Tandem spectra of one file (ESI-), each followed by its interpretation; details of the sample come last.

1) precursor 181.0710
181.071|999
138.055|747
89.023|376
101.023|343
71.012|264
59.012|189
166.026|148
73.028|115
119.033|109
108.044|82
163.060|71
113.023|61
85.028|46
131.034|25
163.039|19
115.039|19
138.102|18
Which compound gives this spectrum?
Assigned ions: 101.023 C4H5O3-, 89.023 C3H5O3-. Likely Mannitol, OCC(O)C(O)C(O)C(O)CO or a close isomer (C6H14O6, [M-H]-). Likely class: Organooxygen compounds. Observed at 6.0 min. CE 30.
Ranked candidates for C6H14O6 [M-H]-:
  Mannitol, OCC(O)C(O)C(O)C(O)CO: 0.89
  not listed: 0.11

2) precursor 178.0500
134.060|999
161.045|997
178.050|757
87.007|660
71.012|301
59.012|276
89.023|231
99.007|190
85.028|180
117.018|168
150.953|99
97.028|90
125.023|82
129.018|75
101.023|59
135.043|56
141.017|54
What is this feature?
Mass differences fit CO2 to 134.060. Small ions: 71.012 C3H3O2-, 59.012 C2H3O2-. No confident formula. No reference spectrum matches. Observed at 6.0 min. CE 30.

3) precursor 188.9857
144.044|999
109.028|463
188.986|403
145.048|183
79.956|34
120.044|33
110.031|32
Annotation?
Mass differences fit SO3 to 109.028. Ion C6H5O5S-, likely [M-H]- of C6H6O5S; structure open. Some main peaks are unassigned, so the spectrum may be mixed. Observed at 6.0 min. CE 30.

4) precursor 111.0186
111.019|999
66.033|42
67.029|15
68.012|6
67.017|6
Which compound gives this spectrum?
Mass differences fit HNCO to 68.012, CO2 to 67.029. Fragments: 68.012 C3H2NO-, 67.029 C3H3N2-. Ion C4H3N2O2-, likely [M-H]- of C4H4N2O2; structure open. Observed at 6.0 min. CE 30.

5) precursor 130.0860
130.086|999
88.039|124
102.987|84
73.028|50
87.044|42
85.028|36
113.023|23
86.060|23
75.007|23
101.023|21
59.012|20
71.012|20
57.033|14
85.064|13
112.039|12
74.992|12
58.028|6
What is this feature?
Mass differences fit C3H6 to 88.039, CH3NO to 85.064, C2H7N to 85.028, C3H9N to 71.012. Assigned ions: 88.039 C3H6NO2-, 87.044 C4H7O2-, 73.028 C3H5O2-. Ion C6H12NO2-, likely [M-H]- of C6H13NO2; structure open. Observed at 6.0 min. CE 30.

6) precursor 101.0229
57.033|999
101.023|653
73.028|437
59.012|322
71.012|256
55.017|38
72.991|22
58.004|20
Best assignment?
Mass differences fit CO to 73.028, CH2O to 71.012, C2H2O to 59.012, CO2 to 57.033. Ion formula C4H5O3-; adduct and structure open. A better scan would help confirm this. Observed at 6.0 min. CE 30.

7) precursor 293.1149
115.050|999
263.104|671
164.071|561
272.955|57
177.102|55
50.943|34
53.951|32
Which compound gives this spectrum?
Mass differences fit CH2O to 263.104, C5H7NO3 to 164.071. Fragments: 263.104 C13H15N2O4-, 177.102 C10H13N2O-, 164.071 C9H10NO2-, 115.050 C4H7N2O2-. Likely CC(=O)NC(CO)C(=O)NC(Cc1ccccc1)C(=O)O or a close isomer (C14H18N2O5, [M-H]-). Observed at 6.1 min. CE 30.
Ranked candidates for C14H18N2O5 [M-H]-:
  CC(=O)NC(CO)C(=O)NC(Cc1ccccc1)C(=O)O: 0.77
  not listed: 0.23

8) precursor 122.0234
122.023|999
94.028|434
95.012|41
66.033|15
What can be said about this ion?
Mass differences fit CO to 94.028. Ion C6H4NO2-, likely [M-H]- of C6H5NO2; structure open. Observed at 6.1 min. CE 30.

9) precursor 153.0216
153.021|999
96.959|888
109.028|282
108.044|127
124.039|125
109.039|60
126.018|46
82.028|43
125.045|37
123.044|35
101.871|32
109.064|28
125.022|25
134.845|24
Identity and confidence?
Mass differences fit C4H8 to 96.959. Best ion formula, uncertain: C4H9O4S-. Possibly formed in the source. Observed at 6.1 min. CE 30.

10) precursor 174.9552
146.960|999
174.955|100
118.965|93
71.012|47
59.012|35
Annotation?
Likely inorganic or metal-containing ion. Observed at 6.1 min. CE 30.

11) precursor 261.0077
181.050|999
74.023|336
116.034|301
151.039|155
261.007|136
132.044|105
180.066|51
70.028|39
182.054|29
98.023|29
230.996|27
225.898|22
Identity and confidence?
Mass differences fit SO3 to 181.050. No confident formula. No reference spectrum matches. Observed at 6.1 min. CE 30.

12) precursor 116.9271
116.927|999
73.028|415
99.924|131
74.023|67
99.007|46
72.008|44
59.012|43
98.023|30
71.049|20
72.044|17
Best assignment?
No confident formula. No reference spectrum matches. Observed at 6.1 min. CE 30.

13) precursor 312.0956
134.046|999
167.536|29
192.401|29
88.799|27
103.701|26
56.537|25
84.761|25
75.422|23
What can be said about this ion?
Ion formula C11H14N5O6-; adduct and structure open. A better scan would help confirm this. Observed at 6.1 min. CE 30.

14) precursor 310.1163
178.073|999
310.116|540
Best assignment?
Mass differences fit C5H8O4 to 178.073. [M-H]- of C12H17N5O5; a weak lead is N2,N2-Dimethylguanosine, CN(C)c1nc2c(ncn2C2OC(CO)C(O)C2O)c(=O)[nH]1 or something close to it. Observed at 6.1 min. CE 30.
Ranked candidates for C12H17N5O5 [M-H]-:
  N2,N2-Dimethylguanosine, CN(C)c1nc2c(ncn2C2OC(CO)C(O)C2O)c(=O)[nH]1: 0.48
  not listed: 0.52

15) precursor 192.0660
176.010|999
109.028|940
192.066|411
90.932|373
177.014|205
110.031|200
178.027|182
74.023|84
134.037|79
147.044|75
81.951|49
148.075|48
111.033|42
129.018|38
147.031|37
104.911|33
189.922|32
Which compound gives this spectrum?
Best ion formula, uncertain: C10H10NO3-. Some main peaks are unassigned, so the spectrum may be mixed. Observed at 6.1 min. CE 30.

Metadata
Organism: Mus musculus
Instrument: Thermo Q Exactive Orbitrap
Study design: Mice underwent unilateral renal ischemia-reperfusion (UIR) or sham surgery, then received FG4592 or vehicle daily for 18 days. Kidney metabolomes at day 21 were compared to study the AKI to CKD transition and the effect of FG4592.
Time: day 21 after surgery
Strain: C57BL/6
Material: kidney
Method: negative mode
Treatment: unilateral ischemia-reperfusion (UIR)
Data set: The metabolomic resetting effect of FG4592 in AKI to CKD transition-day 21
